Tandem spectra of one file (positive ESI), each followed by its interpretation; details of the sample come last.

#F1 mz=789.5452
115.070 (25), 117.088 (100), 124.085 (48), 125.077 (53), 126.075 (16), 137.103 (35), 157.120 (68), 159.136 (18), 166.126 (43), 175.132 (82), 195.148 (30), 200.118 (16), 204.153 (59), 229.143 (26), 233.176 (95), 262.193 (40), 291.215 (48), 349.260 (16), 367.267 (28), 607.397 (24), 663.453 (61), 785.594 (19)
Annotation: Best ion formula, uncertain: C46H78O8P+. This ion alone may not settle the call. Elutes at 386 s.

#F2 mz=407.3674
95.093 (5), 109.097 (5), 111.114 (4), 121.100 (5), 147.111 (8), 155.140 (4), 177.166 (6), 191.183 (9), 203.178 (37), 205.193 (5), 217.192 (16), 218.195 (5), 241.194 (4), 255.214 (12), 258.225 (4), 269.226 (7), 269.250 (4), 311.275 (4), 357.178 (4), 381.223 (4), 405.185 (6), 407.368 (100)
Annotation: Composition C30H47+; not identified further. This scan alone may not settle the call. Elutes at 387 s.
Assigned peaks: 407.368: precursor; 311.275: C23H35+ (loss of C7H12); 269.226: C20H29+ (loss of C10H18); 241.194: C18H25+ (loss of C12H22); 217.192: C16H25+ (loss of C14H22); 205.193: C15H25+; 203.178: C15H23+; 121.100: C9H13+

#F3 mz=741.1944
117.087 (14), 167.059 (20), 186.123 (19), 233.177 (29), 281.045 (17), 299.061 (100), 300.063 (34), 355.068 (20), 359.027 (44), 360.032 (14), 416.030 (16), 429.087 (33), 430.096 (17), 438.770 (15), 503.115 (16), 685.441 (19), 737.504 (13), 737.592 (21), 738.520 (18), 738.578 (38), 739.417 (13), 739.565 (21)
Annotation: Reads as siloxane background ion. This scan alone may not settle the call. Elutes at 387 s.

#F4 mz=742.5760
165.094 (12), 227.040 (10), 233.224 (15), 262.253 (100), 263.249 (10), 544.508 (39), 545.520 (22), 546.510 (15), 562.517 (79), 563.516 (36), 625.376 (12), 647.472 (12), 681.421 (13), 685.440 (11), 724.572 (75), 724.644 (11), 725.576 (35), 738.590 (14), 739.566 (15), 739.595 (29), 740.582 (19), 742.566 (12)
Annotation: Likely formula C42H79NO9 ([M+H]+, ion C42H80NO9+). Class: Sphingolipids. This scan alone may not settle the call. Elutes at 389 s.
Assigned peaks: 724.572: C42H78NO8+ (loss of H2O); 563.516: C40H67O+ (loss of C2H13NO8); 562.517: C36H68NO3+ (loss of C6H12O6); 546.510: C32H68NO5+ (loss of C10H12O4); 544.508: C36H66NO2+ (loss of C6H14O7); 262.253: C18H32N+; 233.224: C17H29+; 227.040: C6H11O9+

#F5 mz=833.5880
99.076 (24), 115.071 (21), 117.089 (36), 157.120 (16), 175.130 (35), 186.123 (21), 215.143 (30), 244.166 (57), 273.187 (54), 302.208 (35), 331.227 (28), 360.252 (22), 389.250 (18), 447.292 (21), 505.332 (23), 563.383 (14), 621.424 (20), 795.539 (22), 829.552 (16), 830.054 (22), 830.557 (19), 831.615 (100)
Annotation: Best ion formula, uncertain: C48H83NO8P+. The selected precursor is its M+1 isotope peak. Elutes at 391 s.

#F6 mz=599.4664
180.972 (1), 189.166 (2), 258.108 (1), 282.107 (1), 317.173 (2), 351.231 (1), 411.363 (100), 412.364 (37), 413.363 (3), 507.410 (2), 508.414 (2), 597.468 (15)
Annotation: Likely formula C38H62O5 ([M+H]+, ion C38H63O5+). Elutes at 395 s.
Ranked candidates for C38H62O5 [M+H]+: CCC(CCC(C)C1CCC2C3C(=O)C=C4CC(OC(=O)CCCCCCCC(=O)O)CCC4(C)C3CCC12C)C(C)C (in silico) (0.15); none of these (0.85)
Assigned peaks: 411.363: C29H47O+ (loss of C9H16O4)

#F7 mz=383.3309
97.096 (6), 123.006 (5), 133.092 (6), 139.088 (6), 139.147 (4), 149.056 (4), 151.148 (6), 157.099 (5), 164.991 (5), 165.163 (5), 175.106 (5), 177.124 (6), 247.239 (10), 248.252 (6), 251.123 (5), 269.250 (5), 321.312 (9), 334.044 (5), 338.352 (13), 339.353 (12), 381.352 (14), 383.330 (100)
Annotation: Best ion formula, uncertain: C27H43O+. This scan alone may not settle the call. Elutes at 396 s.

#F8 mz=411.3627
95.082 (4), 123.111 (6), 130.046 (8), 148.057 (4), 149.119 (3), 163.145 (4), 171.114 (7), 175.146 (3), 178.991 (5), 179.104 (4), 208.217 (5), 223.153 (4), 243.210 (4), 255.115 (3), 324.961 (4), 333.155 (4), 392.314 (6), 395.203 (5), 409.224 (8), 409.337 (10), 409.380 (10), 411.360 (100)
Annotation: Best ion formula, uncertain: C29H47O+. This scan alone may not settle the call. Elutes at 396 s.

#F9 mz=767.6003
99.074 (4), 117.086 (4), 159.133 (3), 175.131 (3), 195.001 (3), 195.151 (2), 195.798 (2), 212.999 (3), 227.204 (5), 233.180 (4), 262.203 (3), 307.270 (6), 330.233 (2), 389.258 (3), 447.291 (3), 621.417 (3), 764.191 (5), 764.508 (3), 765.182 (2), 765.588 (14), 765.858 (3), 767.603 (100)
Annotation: No confident match or formula. Elutes at 397 s.

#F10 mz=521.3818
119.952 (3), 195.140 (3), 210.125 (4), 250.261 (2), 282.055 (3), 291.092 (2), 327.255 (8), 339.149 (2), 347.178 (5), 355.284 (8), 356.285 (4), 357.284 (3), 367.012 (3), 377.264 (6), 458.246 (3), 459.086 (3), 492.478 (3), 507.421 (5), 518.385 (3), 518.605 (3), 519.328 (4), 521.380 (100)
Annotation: Best ion formula, uncertain: C29H54NaO6+. This scan alone may not settle the call. Elutes at 400 s.

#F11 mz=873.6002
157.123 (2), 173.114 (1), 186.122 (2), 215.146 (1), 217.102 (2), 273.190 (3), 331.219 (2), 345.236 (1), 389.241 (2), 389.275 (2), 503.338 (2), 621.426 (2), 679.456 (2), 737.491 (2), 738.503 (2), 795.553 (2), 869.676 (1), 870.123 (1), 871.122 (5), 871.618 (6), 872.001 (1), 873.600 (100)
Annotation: Neutral losses: C6H6 to 795.553. Low-mass fragments fit 157.123 C9H17O2+. Elutes at 403 s.

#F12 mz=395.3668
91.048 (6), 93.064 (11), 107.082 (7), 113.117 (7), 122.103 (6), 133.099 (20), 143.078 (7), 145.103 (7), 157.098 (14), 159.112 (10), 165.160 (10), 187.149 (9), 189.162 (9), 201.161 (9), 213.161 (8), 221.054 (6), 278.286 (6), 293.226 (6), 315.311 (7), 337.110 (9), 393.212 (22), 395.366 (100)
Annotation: Best ion formula, uncertain: C29H47+. This scan alone may not settle the call. Elutes at 404 s.

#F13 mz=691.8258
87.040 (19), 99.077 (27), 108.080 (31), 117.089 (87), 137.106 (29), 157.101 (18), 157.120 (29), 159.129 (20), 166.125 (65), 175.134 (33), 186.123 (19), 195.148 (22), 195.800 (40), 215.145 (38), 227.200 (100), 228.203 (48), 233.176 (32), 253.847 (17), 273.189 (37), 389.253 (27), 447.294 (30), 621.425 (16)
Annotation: Low-mass fragments fit 157.101 C12H13+. Elutes at 408 s.

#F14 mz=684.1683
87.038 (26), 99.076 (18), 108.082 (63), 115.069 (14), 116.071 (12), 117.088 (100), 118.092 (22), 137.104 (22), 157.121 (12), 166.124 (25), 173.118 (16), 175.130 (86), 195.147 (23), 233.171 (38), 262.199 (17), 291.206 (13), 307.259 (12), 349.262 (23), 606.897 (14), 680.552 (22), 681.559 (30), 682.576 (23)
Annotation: Low-mass fragments fit 116.071 C5H10NO2+. Elutes at 410 s.

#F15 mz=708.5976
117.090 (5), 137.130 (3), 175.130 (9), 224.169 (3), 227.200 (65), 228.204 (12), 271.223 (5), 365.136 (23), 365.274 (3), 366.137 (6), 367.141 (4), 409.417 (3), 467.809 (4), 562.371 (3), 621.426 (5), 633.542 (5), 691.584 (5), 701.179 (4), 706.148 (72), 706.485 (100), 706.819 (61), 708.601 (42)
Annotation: Best ion formula, uncertain: C39H82NO9+. Much of the strong signal is not assigned to this ion. Elutes at 410 s.

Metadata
Sample origin: Homo sapiens
MS platform: maXis
Clinical group: healthy
Material: skin
Data set: DrugMetabolism
Tags: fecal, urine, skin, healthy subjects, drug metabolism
